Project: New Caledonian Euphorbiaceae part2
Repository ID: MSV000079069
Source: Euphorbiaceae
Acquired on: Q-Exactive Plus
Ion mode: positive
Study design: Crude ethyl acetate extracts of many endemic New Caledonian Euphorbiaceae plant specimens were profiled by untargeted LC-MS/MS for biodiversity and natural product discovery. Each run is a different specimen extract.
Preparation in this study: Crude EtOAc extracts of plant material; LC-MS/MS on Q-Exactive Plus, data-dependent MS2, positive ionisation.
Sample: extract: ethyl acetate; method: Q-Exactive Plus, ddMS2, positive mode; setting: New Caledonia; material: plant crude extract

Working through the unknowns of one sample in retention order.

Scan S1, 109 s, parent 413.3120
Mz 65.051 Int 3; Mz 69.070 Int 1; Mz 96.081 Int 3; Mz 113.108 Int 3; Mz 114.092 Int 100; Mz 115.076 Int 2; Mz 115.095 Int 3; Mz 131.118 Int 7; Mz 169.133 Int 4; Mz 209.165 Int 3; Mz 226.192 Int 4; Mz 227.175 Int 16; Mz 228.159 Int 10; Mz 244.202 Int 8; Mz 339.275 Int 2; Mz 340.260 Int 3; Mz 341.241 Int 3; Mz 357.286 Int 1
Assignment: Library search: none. Formula: undetermined.

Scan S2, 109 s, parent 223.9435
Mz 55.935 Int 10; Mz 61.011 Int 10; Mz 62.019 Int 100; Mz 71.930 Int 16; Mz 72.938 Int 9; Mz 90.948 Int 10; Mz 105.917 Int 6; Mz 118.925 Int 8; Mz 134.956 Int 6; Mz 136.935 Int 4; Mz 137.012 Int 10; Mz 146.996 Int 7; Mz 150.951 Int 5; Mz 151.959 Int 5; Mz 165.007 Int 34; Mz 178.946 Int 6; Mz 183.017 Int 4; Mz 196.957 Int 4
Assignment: Likely inorganic or metal-containing ion.

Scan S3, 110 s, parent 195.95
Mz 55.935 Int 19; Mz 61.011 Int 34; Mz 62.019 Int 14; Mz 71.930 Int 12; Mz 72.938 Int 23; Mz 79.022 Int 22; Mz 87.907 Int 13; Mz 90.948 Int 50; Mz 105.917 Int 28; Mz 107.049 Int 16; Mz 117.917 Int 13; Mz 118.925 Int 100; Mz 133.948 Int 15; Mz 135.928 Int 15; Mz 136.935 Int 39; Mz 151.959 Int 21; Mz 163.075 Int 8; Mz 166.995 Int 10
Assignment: Likely inorganic or metal-containing ion.

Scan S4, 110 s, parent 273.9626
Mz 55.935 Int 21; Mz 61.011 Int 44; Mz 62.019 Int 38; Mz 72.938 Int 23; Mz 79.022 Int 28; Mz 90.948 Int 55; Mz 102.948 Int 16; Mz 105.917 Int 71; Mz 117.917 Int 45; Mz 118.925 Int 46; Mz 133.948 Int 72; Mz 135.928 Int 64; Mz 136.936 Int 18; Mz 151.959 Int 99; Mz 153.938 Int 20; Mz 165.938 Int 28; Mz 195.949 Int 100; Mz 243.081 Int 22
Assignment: Likely inorganic or metal-containing ion.

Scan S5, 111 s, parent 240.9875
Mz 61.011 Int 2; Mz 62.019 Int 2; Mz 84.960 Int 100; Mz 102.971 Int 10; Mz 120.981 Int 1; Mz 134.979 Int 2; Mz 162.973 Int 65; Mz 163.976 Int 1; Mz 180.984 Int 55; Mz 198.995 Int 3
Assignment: Likely inorganic or metal-containing ion.

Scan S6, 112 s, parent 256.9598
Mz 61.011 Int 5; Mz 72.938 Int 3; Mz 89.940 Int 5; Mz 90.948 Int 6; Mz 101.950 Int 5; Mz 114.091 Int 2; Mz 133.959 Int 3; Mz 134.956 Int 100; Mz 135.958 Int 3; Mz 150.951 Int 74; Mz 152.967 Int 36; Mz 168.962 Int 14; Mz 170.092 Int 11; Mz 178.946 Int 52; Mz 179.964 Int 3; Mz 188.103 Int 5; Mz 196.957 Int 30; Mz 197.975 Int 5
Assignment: Likely inorganic or metal-containing ion.

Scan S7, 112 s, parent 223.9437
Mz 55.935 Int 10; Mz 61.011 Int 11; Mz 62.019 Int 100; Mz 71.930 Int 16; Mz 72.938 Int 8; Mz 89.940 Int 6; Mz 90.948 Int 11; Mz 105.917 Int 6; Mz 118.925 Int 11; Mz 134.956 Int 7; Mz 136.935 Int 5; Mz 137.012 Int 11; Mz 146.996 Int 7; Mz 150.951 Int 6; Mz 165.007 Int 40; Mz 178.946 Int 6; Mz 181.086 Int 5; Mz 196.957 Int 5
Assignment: Likely inorganic or metal-containing ion.

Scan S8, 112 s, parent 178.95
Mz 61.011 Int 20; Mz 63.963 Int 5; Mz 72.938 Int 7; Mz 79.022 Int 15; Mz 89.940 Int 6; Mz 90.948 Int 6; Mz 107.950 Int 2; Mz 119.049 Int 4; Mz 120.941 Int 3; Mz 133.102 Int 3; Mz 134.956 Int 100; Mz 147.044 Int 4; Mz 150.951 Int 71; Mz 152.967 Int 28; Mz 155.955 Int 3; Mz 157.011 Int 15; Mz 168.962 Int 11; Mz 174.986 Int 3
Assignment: Likely inorganic or metal-containing ion.

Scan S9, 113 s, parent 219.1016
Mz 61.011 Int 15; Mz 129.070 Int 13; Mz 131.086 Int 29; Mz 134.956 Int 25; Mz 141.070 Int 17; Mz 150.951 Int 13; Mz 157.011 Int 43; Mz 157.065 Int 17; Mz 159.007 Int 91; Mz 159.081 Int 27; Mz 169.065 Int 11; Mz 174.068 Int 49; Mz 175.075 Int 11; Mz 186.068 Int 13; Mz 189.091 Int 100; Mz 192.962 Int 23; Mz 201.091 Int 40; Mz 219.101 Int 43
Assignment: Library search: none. Formula: undetermined. Fragments with one fitting formula: 141.070 C11H9+, 131.086 C10H11+, 129.070 C10H9+.

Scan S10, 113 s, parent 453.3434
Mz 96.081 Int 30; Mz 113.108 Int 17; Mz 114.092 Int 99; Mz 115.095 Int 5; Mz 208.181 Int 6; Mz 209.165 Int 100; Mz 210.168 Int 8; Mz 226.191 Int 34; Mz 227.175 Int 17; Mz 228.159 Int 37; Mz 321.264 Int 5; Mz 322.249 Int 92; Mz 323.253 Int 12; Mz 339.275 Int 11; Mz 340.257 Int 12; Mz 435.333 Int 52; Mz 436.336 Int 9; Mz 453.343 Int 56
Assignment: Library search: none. Formula: undetermined. Fragments with one fitting formula: 113.108 C6H13N2+, 96.081 C6H10N+.

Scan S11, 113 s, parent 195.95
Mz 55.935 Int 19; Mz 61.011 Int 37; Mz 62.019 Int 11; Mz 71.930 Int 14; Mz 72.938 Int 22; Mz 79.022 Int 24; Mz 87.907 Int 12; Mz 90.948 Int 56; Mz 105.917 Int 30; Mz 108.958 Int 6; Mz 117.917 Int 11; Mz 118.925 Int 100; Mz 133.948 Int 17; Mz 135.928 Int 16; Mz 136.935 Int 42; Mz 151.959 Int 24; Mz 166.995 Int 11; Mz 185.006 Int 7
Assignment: Likely inorganic or metal-containing ion.

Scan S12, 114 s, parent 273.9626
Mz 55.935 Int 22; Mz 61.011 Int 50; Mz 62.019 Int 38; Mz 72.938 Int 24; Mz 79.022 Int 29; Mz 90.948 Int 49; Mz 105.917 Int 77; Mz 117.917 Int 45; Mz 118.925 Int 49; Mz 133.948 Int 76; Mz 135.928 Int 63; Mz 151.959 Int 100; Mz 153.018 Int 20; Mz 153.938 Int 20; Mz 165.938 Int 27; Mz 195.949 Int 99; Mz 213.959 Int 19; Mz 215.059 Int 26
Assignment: Likely inorganic or metal-containing ion.

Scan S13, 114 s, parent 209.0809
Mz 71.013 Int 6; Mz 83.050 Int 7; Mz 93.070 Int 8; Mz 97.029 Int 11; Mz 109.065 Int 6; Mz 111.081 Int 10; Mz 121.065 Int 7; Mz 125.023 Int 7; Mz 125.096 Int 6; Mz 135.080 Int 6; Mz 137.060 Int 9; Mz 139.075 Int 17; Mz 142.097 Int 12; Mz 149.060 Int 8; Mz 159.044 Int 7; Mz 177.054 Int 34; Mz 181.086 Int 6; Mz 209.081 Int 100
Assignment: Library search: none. Formula: undetermined. Fragments with one fitting formula: 142.097 C6H12N3O+, 93.070 C7H9+, 71.013 C3H3O2+.

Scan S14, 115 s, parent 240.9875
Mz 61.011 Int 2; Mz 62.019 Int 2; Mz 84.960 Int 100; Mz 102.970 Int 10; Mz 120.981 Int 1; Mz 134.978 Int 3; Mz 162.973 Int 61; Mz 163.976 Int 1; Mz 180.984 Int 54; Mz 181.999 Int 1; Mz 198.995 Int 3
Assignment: Likely inorganic or metal-containing ion. This scan alone may not settle the call.

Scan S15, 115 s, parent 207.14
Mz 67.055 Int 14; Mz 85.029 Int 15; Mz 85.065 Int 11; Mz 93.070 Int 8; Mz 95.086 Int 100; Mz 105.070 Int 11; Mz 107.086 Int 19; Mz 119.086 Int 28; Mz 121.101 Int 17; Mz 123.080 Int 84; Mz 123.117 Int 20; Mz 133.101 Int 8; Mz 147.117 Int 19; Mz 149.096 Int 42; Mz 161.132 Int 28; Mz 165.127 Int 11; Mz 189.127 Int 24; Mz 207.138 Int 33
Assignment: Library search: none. Formula: undetermined. Fragments with one fitting formula: 119.086 C9H11+, 107.086 C8H11+, 105.070 C8H9+, 95.086 C7H11+, 93.070 C7H9+, 85.029 C4H5O2+, 67.055 C5H7+.

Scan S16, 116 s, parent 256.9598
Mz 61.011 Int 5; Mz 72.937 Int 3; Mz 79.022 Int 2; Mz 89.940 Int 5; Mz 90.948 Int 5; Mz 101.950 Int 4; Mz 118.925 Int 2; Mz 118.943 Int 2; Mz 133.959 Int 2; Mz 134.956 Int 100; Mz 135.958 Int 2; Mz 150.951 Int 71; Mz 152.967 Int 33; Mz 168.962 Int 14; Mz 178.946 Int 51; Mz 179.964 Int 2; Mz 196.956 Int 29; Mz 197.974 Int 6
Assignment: Likely inorganic or metal-containing ion.

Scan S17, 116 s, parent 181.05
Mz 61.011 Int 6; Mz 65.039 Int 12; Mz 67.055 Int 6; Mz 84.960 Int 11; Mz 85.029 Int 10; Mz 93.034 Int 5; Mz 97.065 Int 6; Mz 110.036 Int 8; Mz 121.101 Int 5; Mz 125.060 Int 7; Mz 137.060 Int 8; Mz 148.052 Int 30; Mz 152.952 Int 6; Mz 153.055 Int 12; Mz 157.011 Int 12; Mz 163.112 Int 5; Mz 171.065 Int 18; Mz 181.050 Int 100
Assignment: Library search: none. Formula: undetermined. Fragments with one fitting formula: 85.029 C4H5O2+, 67.055 C5H7+, 65.039 C5H5+.

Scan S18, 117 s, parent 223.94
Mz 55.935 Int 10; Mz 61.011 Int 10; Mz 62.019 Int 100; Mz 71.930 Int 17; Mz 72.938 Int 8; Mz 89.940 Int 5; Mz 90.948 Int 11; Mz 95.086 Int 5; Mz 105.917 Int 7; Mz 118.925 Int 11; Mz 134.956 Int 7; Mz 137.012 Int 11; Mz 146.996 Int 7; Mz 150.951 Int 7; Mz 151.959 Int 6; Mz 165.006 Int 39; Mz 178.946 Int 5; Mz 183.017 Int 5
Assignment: Likely inorganic or metal-containing ion.

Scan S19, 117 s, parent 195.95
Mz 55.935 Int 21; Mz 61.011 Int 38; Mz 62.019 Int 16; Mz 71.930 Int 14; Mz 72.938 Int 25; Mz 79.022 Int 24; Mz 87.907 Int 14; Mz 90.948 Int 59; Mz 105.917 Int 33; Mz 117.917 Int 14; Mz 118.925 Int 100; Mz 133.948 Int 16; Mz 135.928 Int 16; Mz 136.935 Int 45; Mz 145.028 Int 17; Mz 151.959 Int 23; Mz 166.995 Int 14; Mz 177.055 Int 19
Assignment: Likely inorganic or metal-containing ion.

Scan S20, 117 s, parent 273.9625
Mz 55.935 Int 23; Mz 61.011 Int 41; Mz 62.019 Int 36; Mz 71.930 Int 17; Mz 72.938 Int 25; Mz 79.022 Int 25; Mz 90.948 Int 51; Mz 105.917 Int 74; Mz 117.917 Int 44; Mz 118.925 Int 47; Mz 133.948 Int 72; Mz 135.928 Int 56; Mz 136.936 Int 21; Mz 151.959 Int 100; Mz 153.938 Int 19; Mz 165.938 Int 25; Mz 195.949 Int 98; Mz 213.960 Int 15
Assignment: Likely inorganic or metal-containing ion.

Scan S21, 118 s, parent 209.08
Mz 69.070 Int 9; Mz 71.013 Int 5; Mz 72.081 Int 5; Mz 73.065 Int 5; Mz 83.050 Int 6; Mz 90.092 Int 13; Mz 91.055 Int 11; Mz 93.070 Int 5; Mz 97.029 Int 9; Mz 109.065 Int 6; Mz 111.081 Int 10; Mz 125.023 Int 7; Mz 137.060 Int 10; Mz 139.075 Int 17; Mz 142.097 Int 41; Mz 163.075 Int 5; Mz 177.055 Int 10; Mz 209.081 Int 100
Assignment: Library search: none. Formula: undetermined. Fragments with one fitting formula: 142.097 C6H12N3O+, 93.070 C7H9+, 91.055 C7H7+, 90.092 C4H12NO+, 72.081 C4H10N+, 71.013 C3H3O2+, 69.070 C5H9+. Possible markers: 91.055 (benzyl or tropylium).

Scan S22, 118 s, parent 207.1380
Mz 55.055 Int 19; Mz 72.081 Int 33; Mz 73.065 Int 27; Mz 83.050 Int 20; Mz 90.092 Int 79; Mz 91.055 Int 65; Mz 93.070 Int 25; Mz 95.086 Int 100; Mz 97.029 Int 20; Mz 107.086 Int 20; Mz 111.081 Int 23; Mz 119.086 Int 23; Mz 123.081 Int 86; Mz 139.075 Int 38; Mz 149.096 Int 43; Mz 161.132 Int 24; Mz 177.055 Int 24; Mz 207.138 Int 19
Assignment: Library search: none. Formula: undetermined. Fragments with one fitting formula: 119.086 C9H11+, 107.086 C8H11+, 95.086 C7H11+, 93.070 C7H9+, 91.055 C7H7+, 73.065 C4H9O+, 72.081 C4H10N+, 55.055 C4H7+. Possible markers: 91.055 (benzyl or tropylium).

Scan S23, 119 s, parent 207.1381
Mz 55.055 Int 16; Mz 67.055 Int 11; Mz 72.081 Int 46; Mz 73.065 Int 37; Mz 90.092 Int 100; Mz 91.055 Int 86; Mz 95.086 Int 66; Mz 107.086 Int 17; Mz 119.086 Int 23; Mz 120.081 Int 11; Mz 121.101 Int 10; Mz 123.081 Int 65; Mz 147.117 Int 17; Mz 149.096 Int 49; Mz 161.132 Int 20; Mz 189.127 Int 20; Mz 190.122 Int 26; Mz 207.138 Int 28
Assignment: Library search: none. Formula: undetermined. Fragments with one fitting formula: 119.086 C9H11+, 107.086 C8H11+, 95.086 C7H11+, 91.055 C7H7+, 73.065 C4H9O+, 72.081 C4H10N+, 67.055 C5H7+, 55.055 C4H7+. Possible markers: 91.055 (benzyl or tropylium).

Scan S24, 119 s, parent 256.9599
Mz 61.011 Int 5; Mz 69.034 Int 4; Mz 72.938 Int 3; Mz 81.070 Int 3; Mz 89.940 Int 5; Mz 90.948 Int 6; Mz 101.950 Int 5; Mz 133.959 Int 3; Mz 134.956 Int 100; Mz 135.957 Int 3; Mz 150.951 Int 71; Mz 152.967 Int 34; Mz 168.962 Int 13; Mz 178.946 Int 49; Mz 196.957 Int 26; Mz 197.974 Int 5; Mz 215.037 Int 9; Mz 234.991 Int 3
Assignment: Likely inorganic or metal-containing ion.

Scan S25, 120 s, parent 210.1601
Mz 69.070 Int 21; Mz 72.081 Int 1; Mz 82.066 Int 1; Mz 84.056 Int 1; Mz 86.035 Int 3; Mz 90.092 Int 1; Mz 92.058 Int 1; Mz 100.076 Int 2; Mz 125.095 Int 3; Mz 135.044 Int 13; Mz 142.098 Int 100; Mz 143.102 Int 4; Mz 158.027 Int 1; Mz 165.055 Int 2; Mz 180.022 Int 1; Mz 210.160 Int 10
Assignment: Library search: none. Formula: undetermined. Fragments with one fitting formula: 69.070 C5H9+.
